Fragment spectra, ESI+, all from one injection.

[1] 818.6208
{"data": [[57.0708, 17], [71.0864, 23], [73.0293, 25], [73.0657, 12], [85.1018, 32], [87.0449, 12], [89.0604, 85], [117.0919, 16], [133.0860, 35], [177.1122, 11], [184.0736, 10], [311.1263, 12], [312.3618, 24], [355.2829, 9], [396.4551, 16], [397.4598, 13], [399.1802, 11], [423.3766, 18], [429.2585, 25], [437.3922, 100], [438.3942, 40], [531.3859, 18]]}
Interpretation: Small ions: 117.0919 C6H13O2+, 89.0604 C4H9O2+, 87.0449 C4H7O2+, 85.1018 C6H13+, 73.0657 C4H9O+, 73.0293 C3H5O2+, 71.0864 C5H11+. Possible markers: 89.0604 (polyethylene glycol unit). It comes off at 20.6 min.

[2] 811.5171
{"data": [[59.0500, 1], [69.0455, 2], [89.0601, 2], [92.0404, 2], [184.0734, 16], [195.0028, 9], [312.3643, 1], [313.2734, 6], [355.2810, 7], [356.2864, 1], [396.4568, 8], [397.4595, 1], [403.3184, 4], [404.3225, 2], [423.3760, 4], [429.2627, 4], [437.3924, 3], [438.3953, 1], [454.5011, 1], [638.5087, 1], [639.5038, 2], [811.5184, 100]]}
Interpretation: Small ions: 89.0601 C4H9O2+, 69.0455 C3H5N2+, 59.0500 C3H7O+. It comes off at 20.7 min.

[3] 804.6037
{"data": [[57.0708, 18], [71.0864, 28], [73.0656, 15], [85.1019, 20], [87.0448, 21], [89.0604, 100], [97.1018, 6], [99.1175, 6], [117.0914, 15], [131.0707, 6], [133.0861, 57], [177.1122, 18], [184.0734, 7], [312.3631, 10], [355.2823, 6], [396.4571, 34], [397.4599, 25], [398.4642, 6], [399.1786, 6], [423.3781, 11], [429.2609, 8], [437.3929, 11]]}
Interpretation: Small ions: 133.0861 C6H13O3+, 131.0707 C6H11O3+, 117.0914 C6H13O2+, 99.1175 C7H15+, 97.1018 C7H13+, 89.0604 C4H9O2+, 87.0448 C4H7O2+, 85.1019 C6H13+, 73.0656 C4H9O+, 71.0864 C5H11+, 57.0708 C4H9+. Possible markers: 133.0861 (polyethylene glycol unit), 89.0604 (polyethylene glycol unit). It comes off at 20.7 min.

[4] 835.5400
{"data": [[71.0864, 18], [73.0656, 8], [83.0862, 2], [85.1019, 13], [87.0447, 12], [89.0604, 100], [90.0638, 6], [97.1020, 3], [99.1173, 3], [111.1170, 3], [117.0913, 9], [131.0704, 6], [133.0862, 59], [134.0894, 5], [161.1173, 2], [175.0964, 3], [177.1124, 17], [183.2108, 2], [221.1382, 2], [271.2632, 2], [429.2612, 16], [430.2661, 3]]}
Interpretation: Small ions: 133.0862 C6H13O3+, 117.0913 C6H13O2+, 89.0604 C4H9O2+, 87.0447 C4H7O2+, 85.1019 C6H13+, 73.0656 C4H9O+, 71.0864 C5H11+. Possible markers: 133.0862 (polyethylene glycol unit), 89.0604 (polyethylene glycol unit). It comes off at 20.7 min.

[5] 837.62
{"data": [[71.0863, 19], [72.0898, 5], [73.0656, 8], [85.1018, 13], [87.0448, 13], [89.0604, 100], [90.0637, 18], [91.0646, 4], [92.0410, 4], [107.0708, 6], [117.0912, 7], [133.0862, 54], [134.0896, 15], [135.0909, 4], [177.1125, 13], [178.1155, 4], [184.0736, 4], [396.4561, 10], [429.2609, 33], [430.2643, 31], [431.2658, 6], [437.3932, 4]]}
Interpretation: Small ions: 133.0862 C6H13O3+, 117.0912 C6H13O2+, 107.0708 C4H11O3+, 89.0604 C4H9O2+, 87.0448 C4H7O2+, 85.1018 C6H13+, 73.0656 C4H9O+, 71.0863 C5H11+. Possible markers: 133.0862 (polyethylene glycol unit), 89.0604 (polyethylene glycol unit). It comes off at 20.7 min.

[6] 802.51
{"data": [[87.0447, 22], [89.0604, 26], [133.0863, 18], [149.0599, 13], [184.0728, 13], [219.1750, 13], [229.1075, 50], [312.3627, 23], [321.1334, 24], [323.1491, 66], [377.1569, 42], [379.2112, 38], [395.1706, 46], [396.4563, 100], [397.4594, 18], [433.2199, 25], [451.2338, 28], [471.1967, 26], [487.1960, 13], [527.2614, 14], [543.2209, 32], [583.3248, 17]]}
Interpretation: Small ions: 133.0863 C6H13O3+, 89.0604 C4H9O2+, 87.0447 C4H7O2+. Possible markers: 133.0863 (polyethylene glycol unit), 89.0604 (polyethylene glycol unit). It comes off at 20.8 min.

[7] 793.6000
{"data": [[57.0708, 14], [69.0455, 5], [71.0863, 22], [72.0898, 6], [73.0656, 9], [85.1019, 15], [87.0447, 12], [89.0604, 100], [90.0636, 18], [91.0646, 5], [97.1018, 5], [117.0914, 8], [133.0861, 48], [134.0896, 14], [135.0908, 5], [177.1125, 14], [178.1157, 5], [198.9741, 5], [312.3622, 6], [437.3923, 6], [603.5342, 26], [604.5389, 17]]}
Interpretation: Small ions: 133.0861 C6H13O3+, 117.0914 C6H13O2+, 97.1018 C7H13+, 89.0604 C4H9O2+, 87.0447 C4H7O2+, 85.1019 C6H13+, 73.0656 C4H9O+, 71.0863 C5H11+, 69.0455 C3H5N2+, 57.0708 C4H9+. Possible markers: 133.0861 (polyethylene glycol unit), 89.0604 (polyethylene glycol unit). It comes off at 20.8 min.

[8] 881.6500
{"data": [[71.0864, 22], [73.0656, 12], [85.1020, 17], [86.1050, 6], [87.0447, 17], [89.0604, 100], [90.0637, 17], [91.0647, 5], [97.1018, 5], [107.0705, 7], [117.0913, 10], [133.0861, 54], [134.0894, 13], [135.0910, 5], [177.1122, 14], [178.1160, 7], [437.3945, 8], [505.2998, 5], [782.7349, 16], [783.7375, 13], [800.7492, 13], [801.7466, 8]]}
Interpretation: Small ions: 133.0861 C6H13O3+, 117.0913 C6H13O2+, 107.0705 C4H11O3+, 89.0604 C4H9O2+, 87.0447 C4H7O2+, 85.1020 C6H13+, 73.0656 C4H9O+, 71.0864 C5H11+. Possible markers: 133.0861 (polyethylene glycol unit), 89.0604 (polyethylene glycol unit). It comes off at 20.8 min.

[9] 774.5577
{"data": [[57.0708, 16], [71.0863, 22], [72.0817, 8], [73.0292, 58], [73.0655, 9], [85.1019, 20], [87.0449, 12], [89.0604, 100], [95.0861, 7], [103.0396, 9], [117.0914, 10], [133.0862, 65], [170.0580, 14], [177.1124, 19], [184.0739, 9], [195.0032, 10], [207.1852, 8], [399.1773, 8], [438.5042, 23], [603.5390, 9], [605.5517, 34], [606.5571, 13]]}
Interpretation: Small ions: 133.0862 C6H13O3+, 117.0914 C6H13O2+, 103.0396 C4H7O3+, 95.0861 C7H11+, 89.0604 C4H9O2+, 87.0449 C4H7O2+, 85.1019 C6H13+, 73.0655 C4H9O+, 73.0292 C3H5O2+, 72.0817 C4H10N+, 71.0863 C5H11+. Possible markers: 133.0862 (polyethylene glycol unit), 89.0604 (polyethylene glycol unit). It comes off at 20.9 min.

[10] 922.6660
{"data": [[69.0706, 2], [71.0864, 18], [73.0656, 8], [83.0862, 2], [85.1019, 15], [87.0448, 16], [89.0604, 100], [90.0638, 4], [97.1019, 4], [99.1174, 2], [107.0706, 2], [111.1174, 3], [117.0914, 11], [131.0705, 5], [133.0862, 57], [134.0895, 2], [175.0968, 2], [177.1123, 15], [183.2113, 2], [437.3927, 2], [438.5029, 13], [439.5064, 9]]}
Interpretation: Small ions: 133.0862 C6H13O3+, 117.0914 C6H13O2+, 89.0604 C4H9O2+, 87.0448 C4H7O2+, 85.1019 C6H13+, 73.0656 C4H9O+, 71.0864 C5H11+. Possible markers: 133.0862 (polyethylene glycol unit), 89.0604 (polyethylene glycol unit). It comes off at 20.9 min.

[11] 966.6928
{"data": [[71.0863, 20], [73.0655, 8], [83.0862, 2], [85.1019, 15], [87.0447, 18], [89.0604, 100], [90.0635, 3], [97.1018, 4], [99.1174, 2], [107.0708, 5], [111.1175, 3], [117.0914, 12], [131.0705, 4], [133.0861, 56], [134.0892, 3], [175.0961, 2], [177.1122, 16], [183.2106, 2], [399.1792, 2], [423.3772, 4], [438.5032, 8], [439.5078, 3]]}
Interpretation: Small ions: 133.0861 C6H13O3+, 117.0914 C6H13O2+, 89.0604 C4H9O2+, 87.0447 C4H7O2+, 85.1019 C6H13+, 73.0655 C4H9O+, 71.0863 C5H11+. Possible markers: 133.0861 (polyethylene glycol unit), 89.0604 (polyethylene glycol unit). It comes off at 20.9 min.

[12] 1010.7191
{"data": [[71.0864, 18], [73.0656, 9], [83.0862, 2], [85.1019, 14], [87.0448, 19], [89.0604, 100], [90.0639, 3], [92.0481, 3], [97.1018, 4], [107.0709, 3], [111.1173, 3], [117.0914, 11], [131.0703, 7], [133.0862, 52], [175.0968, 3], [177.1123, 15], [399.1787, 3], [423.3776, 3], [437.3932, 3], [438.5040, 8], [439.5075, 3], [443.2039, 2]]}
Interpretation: Small ions: 133.0862 C6H13O3+, 117.0914 C6H13O2+, 89.0604 C4H9O2+, 87.0448 C4H7O2+, 85.1019 C6H13+, 73.0656 C4H9O+, 71.0864 C5H11+. Possible markers: 133.0862 (polyethylene glycol unit), 89.0604 (polyethylene glycol unit). It comes off at 21.0 min.

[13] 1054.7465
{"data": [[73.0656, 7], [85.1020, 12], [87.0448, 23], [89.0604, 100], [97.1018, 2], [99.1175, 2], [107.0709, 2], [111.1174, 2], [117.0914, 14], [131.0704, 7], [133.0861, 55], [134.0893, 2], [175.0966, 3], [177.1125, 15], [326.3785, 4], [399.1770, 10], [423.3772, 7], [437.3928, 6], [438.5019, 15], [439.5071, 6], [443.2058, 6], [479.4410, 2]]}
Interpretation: Small ions: 133.0861 C6H13O3+, 131.0704 C6H11O3+, 117.0914 C6H13O2+, 89.0604 C4H9O2+, 87.0448 C4H7O2+, 85.1020 C6H13+, 73.0656 C4H9O+. Possible markers: 133.0861 (polyethylene glycol unit), 89.0604 (polyethylene glycol unit). It comes off at 21.1 min.

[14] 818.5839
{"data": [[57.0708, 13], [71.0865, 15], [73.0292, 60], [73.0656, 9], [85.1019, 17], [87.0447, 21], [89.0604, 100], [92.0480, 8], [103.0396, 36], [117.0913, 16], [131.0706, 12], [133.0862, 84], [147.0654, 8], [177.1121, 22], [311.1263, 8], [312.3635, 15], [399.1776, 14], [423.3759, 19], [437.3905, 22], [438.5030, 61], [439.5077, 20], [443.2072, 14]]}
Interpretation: Small ions: 133.0862 C6H13O3+, 131.0706 C6H11O3+, 117.0913 C6H13O2+, 103.0396 C4H7O3+, 89.0604 C4H9O2+, 87.0447 C4H7O2+, 85.1019 C6H13+, 73.0656 C4H9O+, 73.0292 C3H5O2+. Possible markers: 133.0862 (polyethylene glycol unit), 89.0604 (polyethylene glycol unit). It comes off at 21.1 min.

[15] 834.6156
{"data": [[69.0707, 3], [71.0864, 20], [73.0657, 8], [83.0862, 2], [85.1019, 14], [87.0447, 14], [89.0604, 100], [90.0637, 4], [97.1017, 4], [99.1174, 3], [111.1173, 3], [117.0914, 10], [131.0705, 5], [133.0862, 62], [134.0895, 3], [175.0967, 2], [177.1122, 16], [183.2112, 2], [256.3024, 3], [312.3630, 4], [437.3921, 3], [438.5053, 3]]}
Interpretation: Small ions: 133.0862 C6H13O3+, 131.0705 C6H11O3+, 117.0914 C6H13O2+, 89.0604 C4H9O2+, 87.0447 C4H7O2+, 85.1019 C6H13+, 73.0657 C4H9O+, 71.0864 C5H11+. Possible markers: 133.0862 (polyethylene glycol unit), 89.0604 (polyethylene glycol unit). It comes off at 21.2 min.

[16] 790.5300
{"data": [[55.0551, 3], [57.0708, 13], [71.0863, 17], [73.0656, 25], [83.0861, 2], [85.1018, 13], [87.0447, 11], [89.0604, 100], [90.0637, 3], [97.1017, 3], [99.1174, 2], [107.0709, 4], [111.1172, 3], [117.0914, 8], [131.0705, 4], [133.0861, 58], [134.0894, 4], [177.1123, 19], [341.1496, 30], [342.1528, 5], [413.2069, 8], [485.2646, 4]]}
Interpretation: Small ions: 133.0861 C6H13O3+, 117.0914 C6H13O2+, 89.0604 C4H9O2+, 87.0447 C4H7O2+, 85.1018 C6H13+, 73.0656 C4H9O+, 71.0863 C5H11+, 57.0708 C4H9+. Possible markers: 133.0861 (polyethylene glycol unit), 89.0604 (polyethylene glycol unit). It comes off at 21.2 min.

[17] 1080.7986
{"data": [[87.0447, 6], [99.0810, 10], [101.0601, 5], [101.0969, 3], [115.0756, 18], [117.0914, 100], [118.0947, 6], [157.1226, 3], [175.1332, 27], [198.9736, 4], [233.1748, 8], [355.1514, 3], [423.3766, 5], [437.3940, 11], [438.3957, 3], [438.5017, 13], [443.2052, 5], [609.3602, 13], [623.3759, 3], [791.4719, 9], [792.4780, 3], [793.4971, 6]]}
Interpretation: Small ions: 117.0914 C6H13O2+, 115.0756 C6H11O2+, 99.0810 C6H11O+, 87.0447 C4H7O2+. It comes off at 21.2 min.

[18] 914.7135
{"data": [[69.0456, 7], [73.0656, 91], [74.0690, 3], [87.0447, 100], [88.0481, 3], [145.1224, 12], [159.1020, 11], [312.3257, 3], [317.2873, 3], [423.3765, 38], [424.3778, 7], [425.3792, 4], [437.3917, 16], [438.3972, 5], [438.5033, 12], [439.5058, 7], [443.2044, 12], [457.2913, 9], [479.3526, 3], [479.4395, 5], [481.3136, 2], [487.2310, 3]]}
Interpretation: Small ions: 159.1020 C8H15O3+, 87.0447 C4H7O2+, 73.0656 C4H9O+, 69.0456 C3H5N2+. It comes off at 21.2 min.

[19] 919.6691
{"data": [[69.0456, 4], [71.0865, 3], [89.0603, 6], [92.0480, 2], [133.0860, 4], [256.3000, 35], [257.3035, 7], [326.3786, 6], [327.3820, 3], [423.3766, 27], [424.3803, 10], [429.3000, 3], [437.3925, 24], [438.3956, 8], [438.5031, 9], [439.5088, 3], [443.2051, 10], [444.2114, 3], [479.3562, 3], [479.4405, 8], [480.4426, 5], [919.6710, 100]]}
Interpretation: Small ions: 89.0603 C4H9O2+, 69.0456 C3H5N2+. Possible markers: 89.0603 (polyethylene glycol unit). It comes off at 21.3 min.

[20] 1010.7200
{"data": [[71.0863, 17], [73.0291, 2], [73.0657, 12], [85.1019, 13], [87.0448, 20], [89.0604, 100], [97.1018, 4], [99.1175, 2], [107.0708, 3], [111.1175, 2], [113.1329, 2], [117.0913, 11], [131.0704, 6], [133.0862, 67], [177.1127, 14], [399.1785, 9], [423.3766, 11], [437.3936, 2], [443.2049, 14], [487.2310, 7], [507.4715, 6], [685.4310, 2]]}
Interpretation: Small ions: 133.0862 C6H13O3+, 131.0704 C6H11O3+, 117.0913 C6H13O2+, 89.0604 C4H9O2+, 87.0448 C4H7O2+, 85.1019 C6H13+, 73.0657 C4H9O+, 71.0863 C5H11+. Possible markers: 133.0862 (polyethylene glycol unit), 89.0604 (polyethylene glycol unit). It comes off at 21.3 min.

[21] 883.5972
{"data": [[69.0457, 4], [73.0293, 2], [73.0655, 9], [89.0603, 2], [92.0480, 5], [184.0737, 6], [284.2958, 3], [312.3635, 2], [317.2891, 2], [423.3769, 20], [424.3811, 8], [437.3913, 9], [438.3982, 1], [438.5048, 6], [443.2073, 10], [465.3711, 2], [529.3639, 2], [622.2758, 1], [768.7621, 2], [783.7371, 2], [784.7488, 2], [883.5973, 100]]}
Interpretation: Small ions: 89.0603 C4H9O2+, 73.0655 C4H9O+, 73.0293 C3H5O2+. It comes off at 21.3 min.

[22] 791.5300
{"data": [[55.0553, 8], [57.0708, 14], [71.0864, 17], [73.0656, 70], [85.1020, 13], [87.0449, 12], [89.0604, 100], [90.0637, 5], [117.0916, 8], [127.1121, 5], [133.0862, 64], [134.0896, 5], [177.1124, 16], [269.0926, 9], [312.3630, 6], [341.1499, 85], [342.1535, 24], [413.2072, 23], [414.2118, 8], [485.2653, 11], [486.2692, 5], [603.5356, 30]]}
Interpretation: Small ions: 133.0862 C6H13O3+, 127.1121 C8H15O+, 117.0916 C6H13O2+, 89.0604 C4H9O2+, 87.0449 C4H7O2+, 85.1020 C6H13+, 73.0656 C4H9O+, 71.0864 C5H11+, 57.0708 C4H9+. Possible markers: 133.0862 (polyethylene glycol unit), 89.0604 (polyethylene glycol unit). It comes off at 21.3 min.

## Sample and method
Source: Nostoc punctiforme
Mass spectrometer: Q Exactive
Preparation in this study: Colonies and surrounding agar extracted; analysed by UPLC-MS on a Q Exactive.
Genotype: pks2 knockout
Strain: ATCC 29133 (PCC 73102)
Title: Nostoc punctiforme ATCC 29133
